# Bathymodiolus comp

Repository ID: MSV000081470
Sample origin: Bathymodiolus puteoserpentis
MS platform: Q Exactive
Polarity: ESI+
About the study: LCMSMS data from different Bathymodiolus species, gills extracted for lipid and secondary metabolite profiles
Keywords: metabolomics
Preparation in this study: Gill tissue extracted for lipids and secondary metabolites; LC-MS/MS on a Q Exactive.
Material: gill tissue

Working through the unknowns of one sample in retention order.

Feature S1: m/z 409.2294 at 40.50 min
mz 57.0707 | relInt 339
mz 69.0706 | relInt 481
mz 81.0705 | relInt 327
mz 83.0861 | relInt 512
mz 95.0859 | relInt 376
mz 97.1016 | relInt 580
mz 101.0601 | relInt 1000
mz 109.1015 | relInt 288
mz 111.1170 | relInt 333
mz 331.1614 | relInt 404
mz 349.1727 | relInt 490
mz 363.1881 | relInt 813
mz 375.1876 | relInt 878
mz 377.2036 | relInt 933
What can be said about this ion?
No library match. Candidate ion formulas, none certain: C16H33N4O8+ (77% of fragment height). Mass differences fit CH4O to 377.2036, C2H6O to 363.1881. Small ions: 111.1170 C8H15+, 109.1015 C8H13+, 101.0601 C5H9O2+, 97.1016 C7H13+, 95.0859 C7H11+, 83.0861 C6H11+, 81.0705 C6H9+, 69.0706 C5H9+.

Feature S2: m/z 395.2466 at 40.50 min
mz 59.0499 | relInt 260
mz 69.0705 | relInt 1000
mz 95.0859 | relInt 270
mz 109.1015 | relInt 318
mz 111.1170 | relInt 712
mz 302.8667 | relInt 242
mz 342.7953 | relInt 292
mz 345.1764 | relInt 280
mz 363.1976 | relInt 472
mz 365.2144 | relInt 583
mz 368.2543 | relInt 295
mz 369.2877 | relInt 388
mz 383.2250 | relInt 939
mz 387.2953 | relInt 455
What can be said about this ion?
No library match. Formula: undetermined. Small ions: 111.1170 C8H15+, 109.1015 C8H13+, 95.0859 C7H11+, 69.0705 C5H9+.

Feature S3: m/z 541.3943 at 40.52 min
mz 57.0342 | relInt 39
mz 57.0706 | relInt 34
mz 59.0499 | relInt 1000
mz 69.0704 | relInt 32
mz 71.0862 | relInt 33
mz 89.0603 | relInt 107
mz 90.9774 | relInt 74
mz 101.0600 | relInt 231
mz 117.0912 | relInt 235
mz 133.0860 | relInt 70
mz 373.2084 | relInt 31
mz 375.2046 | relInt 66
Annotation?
Tentatively PPG (9), CC(O)COC(C)COC(C)COC(C)COC(C)COC(C)COC(C)COC(C)COC(C)CO (C27H56O10, [M+H]+). Class: Organooxygen compounds.
Candidates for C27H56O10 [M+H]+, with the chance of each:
- PPG (9), CC(O)COC(C)COC(C)COC(C)COC(C)COC(C)COC(C)COC(C)COC(C)CO, p=61%
- other, p=39%

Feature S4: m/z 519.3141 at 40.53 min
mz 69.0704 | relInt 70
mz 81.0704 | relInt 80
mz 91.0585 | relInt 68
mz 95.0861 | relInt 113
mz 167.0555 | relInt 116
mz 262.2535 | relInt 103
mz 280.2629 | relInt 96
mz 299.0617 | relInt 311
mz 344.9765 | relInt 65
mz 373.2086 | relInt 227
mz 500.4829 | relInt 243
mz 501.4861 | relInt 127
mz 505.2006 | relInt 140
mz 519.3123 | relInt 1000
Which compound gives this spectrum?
Reads as siloxane background ion. A better scan would help confirm this.

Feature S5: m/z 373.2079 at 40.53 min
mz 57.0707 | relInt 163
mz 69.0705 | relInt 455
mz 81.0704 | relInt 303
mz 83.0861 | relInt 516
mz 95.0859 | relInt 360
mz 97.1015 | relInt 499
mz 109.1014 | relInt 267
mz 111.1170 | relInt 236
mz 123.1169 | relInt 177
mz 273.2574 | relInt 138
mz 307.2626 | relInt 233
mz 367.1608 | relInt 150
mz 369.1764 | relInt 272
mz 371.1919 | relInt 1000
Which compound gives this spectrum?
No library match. Candidate ion formulas, none certain: C25H26FN2+ (78% of fragment height); C15H33O10+ (78% of fragment height). If right, neutral C25H25FN2, [M+H]+. If C25H26FN2+: peaks explained: 97.1015 C7H13+, 83.0861 C6H11+.

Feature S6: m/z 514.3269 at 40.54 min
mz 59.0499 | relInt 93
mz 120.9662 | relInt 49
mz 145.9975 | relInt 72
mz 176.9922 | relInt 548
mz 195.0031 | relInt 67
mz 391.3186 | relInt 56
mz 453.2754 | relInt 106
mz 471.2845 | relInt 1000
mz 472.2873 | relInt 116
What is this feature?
Peaks explained: 471.2845 C23H45NaO6P+, 453.2754 C23H43NaO5P+, 195.0031 C3H9NaO6P+, 176.9922 C3H7NaO5P+, 145.9975 C2H6NNaO3P+, 59.0499 C3H7O+. Probably LPE O-20:2, C25H50NO6P, as [M+Na]+.

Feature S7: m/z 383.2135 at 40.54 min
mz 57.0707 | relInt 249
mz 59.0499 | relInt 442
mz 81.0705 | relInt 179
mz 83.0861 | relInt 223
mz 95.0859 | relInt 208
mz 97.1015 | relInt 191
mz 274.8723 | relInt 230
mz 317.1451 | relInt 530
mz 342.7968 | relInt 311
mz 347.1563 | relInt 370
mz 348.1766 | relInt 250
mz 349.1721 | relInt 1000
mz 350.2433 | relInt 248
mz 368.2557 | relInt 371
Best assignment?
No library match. Formula: undetermined. Mass differences fit H2O + NH3 to 348.1766. Small ions: 97.1015 C7H13+, 95.0859 C7H11+, 83.0861 C6H11+, 81.0705 C6H9+.

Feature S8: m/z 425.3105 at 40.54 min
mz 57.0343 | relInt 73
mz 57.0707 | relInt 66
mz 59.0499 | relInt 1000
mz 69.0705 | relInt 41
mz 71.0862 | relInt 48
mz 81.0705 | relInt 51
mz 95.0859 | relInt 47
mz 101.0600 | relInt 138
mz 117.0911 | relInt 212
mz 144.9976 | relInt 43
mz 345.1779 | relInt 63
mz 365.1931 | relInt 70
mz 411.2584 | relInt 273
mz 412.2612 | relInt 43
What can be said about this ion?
Fragment formulas: 117.0911 C6H13O2+, 59.0499 C3H7O+. Likely PPG (7), CC(O)COC(C)COC(C)COC(C)COC(C)COC(C)COC(C)CO or a close isomer (C21H44O8, [M+H]+). Class: Organooxygen compounds.
Candidates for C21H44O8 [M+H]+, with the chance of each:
- PPG (7), CC(O)COC(C)COC(C)COC(C)COC(C)COC(C)COC(C)CO, p=33%
- CC(O)COCC(C)OCC(C)OCC(C)OCC(C)OCC(C)OCC(C)O, p=6%
- other, p=61%

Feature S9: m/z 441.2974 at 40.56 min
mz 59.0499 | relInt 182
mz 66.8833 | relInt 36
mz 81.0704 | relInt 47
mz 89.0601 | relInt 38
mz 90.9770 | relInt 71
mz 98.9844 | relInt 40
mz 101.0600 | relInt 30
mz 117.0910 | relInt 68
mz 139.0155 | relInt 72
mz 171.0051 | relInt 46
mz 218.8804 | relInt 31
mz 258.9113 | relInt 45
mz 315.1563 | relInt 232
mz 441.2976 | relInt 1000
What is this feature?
Assigned ions: 117.0910 C6H13O2+, 101.0600 C5H9O2+, 81.0704 C6H9+, 59.0499 C3H7O+. Ion formula probably C26H42NaO4+.

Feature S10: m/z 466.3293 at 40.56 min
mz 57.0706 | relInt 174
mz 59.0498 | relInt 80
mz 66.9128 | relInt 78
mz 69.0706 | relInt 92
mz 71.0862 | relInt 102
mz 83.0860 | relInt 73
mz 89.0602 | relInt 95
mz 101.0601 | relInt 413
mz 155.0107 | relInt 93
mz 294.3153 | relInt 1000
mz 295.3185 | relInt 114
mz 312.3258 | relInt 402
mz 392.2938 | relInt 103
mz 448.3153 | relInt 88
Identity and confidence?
Ion formula C23H49NO6P+; adduct and structure open.

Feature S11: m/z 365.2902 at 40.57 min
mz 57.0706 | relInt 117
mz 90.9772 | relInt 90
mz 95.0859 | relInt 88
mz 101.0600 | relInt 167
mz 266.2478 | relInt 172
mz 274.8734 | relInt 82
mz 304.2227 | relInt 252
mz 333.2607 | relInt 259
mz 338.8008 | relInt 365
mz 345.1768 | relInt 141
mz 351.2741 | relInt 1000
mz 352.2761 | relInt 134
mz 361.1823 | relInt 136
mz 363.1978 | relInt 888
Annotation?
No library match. Formula: undetermined. Small ions: 101.0600 C5H9O2+, 95.0859 C7H11+.

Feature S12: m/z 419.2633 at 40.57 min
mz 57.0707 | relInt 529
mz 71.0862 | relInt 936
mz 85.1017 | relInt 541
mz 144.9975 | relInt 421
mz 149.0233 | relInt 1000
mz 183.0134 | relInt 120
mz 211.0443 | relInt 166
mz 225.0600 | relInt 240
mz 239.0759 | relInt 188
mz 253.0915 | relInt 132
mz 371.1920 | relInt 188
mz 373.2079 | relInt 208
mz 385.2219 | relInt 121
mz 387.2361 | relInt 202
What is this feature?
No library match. Formula: undetermined. Small ions: 149.0233 C8H5O3+, 85.1017 C6H13+, 71.0862 C5H11+.

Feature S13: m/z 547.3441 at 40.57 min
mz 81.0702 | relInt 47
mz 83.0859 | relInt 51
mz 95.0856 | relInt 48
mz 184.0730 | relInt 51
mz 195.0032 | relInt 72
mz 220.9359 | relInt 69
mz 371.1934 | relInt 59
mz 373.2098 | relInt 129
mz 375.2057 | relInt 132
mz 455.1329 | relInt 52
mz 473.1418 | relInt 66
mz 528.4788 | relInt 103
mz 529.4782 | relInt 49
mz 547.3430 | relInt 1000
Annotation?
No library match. Formula: undetermined. Small ions: 95.0856 C7H11+, 83.0859 C6H11+, 81.0702 C6H9+.

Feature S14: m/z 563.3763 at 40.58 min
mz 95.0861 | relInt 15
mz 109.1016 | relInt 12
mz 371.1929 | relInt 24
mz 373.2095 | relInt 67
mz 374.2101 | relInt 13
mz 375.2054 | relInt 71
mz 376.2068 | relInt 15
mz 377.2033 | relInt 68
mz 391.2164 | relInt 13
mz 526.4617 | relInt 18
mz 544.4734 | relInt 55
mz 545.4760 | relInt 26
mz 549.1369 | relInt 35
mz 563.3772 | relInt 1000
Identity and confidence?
Ion formula C27H56NaO10+; adduct and structure open. This ion alone may not settle the call.

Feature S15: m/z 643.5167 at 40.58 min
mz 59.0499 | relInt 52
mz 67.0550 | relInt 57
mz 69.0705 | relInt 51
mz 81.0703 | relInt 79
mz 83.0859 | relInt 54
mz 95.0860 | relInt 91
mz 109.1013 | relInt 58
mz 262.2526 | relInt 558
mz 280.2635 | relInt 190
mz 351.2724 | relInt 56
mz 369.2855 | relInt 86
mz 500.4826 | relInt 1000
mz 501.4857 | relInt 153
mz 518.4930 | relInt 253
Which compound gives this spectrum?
[M+H]+ of C36H71N2O5P; a weak lead is CCCCCCCCCC=CCCC=CC(O)C(COP(=O)(O)CCN)NC(=O)CCCCCCCCCCCCCCC or something close to it. Class: Sphingolipids.
Candidates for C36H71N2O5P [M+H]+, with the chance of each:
- CCCCCCCCCC=CCCC=CC(O)C(COP(=O)(O)CCN)NC(=O)CCCCCCCCCCCCCCC, p=38%
- other, p=62%
